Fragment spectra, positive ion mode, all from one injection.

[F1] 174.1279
174.1279; 999 C12H16N+ precursor
132.0809; 221 C9H10N+
151.9408; 189
118.9675; 69
118.0650; 67 C8H8N+
159.1044; 66 C11H13N+•
145.0888; 53 C10H11N+•
133.9298; 43
144.0810; 22 C10H10N+
92.9037; 21
141.9838; 19
158.0968; 17 C11H12N+
169.9523; 14
134.1363; 11
88.0214; 10
116.9720; 10
169.8725; 9
66.8971; 8
Annotation: [M+H]+ of C12H15N, probably 2,2,4-Trimethyl-1,2-dihydroquinoline, CC1=CC(C)(C)Nc2ccccc21. (p = 0.80). Observed at 8.3 min.
Chance of each structure for C12H15N [M+H]+: 2,2,4-Trimethyl-1,2-dihydroquinoline, CC1=CC(C)(C)Nc2ccccc21: 0.80; not listed: 0.20

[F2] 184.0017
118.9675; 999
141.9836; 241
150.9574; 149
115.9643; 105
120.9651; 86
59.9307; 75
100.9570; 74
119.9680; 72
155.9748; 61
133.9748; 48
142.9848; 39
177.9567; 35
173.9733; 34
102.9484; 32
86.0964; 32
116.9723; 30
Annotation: Reads as inorganic or metal-containing ion. (p = 0.80). Observed at 8.4 min.

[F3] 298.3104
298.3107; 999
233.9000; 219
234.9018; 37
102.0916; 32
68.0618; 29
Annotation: Ion formula C19H40NO+; adduct and structure open. This scan alone may not settle the call. Observed at 8.5 min.

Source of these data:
Species: Mus musculus
Instrument: Q Exactive
Sample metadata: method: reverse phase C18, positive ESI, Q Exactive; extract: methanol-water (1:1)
Data set: ABX 3D Mouse Plates 1-16
